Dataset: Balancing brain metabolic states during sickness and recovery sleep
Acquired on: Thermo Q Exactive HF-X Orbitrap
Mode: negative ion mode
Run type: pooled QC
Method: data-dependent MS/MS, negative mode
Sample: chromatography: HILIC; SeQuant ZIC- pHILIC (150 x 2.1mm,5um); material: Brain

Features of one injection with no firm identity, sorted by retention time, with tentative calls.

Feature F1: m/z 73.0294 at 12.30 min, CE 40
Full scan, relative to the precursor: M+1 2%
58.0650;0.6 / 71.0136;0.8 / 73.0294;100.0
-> Composition C3H5O2-; not identified further. May be an in-source fragment.

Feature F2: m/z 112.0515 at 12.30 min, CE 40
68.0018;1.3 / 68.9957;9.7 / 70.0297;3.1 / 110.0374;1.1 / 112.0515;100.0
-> Composition C4H6N3O-; not identified further.

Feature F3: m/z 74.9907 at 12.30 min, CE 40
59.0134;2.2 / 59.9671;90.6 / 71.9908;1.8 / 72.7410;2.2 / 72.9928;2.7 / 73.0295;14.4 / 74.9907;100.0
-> C2H3OS-; most likely C2H4OS as [M-H]-. No structure assigned. Confidence 0.88. The spectrum may be mixed.
Possible structures for C2H4OS [M-H]- (probability): Thioacetic acid, CC(=O)S: 43%; something else: 57%

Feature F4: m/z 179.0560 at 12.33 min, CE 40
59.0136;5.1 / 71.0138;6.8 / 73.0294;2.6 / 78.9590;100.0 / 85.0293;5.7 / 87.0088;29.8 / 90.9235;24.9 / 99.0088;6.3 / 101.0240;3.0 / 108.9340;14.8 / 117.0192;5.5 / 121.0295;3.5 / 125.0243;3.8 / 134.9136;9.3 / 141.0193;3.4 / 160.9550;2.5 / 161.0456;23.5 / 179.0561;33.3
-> Composition C6H11O6-; not identified further. Much of the strong signal is not assigned to this ion.

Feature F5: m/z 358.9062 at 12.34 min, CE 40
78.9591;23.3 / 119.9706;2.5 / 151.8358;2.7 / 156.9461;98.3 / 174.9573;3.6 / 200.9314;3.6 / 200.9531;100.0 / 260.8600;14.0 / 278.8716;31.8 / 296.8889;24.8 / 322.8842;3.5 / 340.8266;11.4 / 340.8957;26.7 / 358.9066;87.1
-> Likely inorganic or metal-containing ion. Confidence 0.80.

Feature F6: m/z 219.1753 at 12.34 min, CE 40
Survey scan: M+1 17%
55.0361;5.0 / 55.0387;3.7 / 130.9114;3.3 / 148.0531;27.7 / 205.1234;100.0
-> Ion formula probably C15H23O-. Much of the strong signal is not assigned to this ion.

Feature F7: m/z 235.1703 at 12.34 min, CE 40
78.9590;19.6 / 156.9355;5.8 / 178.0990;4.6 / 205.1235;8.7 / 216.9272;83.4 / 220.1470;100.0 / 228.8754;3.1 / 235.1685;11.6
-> C15H23O2-; most likely C15H24O2 as [M-H]-. No structure assigned. The spectrum may be mixed.

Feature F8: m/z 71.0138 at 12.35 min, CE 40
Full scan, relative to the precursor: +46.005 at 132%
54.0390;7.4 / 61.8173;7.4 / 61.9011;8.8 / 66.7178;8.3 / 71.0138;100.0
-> Composition C3H3O2-; not identified further. May be an in-source fragment.

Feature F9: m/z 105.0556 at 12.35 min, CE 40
59.0136;100.0 C2H3O2- (loss of C2H6O) / 59.9961;34.9 / 61.0292;34.8 C2H5O2- (loss of C2H4O) / 68.0173;10.0 / 78.9587;24.8 / 83.0154;9.1 / 87.9749;8.7
-> [M-H]- of C4H10O3; a weak lead is Diethylene glycol, OCCOCCO or something close to it. Likely class: Organooxygen compounds. Confidence 0.51.
Possible structures for C4H10O3 [M-H]- (probability): Diethylene glycol, OCCOCCO: 49%; something else: 51%

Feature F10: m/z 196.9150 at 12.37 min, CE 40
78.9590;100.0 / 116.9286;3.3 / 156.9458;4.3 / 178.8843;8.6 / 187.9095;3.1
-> Likely inorganic or metal-containing ion. Confidence 0.80. The spectrum may be mixed.

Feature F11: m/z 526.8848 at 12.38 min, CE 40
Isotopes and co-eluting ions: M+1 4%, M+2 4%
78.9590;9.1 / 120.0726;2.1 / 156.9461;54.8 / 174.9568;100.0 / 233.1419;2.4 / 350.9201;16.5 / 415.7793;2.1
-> Likely inorganic or metal-containing ion. Confidence 0.80.

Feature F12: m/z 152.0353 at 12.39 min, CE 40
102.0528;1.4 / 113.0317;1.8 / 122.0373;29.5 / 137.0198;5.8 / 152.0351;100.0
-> C7H6NO3-; most likely C7H7NO3 as [M-H]-. No structure assigned.

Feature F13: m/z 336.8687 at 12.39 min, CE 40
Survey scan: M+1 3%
78.9589;11.7 / 158.9253;100.0 CHClO5P- (loss of H4O7P2) / 176.9361;7.8 CH3ClO6P- (loss of H2O6P2) / 238.8918;43.0 CH2ClO8P2- (loss of H3PO4) / 256.9026;10.3 CH4ClO9P2- (loss of HPO3) / 336.8689;16.0 CH5ClO12P3- (precursor)
-> Ion formula probably CH5ClO12P3-. Confidence 0.50.

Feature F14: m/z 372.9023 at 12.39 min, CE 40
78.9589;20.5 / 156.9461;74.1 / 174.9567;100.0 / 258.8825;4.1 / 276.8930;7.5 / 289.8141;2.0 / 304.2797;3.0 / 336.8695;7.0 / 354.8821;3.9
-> Likely inorganic or metal-containing ion. Confidence 0.80.

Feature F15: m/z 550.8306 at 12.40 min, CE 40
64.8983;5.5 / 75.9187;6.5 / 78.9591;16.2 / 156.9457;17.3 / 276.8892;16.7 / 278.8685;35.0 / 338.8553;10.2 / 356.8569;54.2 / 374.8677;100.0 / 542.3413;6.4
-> Likely inorganic or metal-containing ion. Confidence 0.80.

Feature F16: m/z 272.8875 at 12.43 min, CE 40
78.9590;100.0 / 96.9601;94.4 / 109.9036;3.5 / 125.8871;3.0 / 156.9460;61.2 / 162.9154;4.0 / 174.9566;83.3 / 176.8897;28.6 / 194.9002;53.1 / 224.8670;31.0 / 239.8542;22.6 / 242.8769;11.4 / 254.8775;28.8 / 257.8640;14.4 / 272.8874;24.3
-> Likely inorganic or metal-containing ion. Confidence 0.80.

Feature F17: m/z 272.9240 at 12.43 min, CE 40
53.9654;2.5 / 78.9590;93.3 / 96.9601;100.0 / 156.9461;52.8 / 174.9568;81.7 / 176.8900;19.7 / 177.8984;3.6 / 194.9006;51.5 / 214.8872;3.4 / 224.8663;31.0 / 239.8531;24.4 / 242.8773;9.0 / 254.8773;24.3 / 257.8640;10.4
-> Likely inorganic or metal-containing ion. Confidence 0.80. The spectrum may be mixed.

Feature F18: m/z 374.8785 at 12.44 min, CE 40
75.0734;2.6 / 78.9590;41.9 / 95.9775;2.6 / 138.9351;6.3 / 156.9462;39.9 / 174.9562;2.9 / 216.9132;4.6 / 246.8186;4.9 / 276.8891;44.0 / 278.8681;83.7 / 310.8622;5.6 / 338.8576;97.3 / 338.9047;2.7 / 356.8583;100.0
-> Likely inorganic or metal-containing ion. Confidence 0.80.

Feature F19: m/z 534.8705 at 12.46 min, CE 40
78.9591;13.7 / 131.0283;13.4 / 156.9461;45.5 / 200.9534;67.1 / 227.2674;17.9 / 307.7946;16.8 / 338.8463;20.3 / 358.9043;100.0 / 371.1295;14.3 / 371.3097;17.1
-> Likely inorganic or metal-containing ion. Confidence 0.80.

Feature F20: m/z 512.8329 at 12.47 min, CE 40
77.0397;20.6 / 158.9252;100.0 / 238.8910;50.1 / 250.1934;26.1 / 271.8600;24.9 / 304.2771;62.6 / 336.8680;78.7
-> Likely inorganic or metal-containing ion. Confidence 0.80.

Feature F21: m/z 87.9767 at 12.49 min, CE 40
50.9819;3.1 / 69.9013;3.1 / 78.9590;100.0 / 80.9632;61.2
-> Likely inorganic or metal-containing ion. Confidence 0.65. The spectrum may be mixed.

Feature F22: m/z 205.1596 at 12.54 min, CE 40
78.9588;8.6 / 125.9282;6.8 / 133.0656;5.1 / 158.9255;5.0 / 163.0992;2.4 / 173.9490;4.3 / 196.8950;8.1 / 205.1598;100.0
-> C14H21O-; most likely C14H22O as [M-H]-. No structure assigned.

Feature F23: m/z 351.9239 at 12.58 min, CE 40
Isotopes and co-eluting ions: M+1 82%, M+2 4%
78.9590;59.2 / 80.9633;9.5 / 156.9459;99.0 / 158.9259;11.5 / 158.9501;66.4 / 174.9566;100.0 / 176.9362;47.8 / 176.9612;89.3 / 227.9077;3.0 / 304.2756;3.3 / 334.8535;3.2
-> Likely inorganic or metal-containing ion. Confidence 0.80.

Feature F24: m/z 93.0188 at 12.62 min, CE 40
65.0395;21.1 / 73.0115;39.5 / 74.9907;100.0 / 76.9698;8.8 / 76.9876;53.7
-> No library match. No confident formula. Precursor loses HF to 73.0115. The spectrum may be mixed.

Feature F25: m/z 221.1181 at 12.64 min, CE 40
71.0503;5.9 C4H7O- (loss of C9H10O2) / 85.8896;5.9 / 91.0187;6.9 / 93.0345;100.0 C6H5O- (loss of C7H12O2) / 97.9680;6.2 / 99.0814;9.9 C6H11O- (loss of C7H6O2) / 121.9097;5.4 / 137.0244;80.0 C7H5O3- (loss of C6H12) / 156.9461;11.7 / 206.1275;29.0 / 221.1183;54.8 C13H17O3- (precursor)
-> [M-H]- of C13H18O3; a weak lead is Hexyl salicylate, CCCCCCOC(=O)c1ccccc1O or something close to it. Likely class: Benzene and substituted derivatives. Confidence 0.51.
Possible structures for C13H18O3 [M-H]- (probability): Hexyl salicylate, CCCCCCOC(=O)c1ccccc1O: 39%; something else: 61%
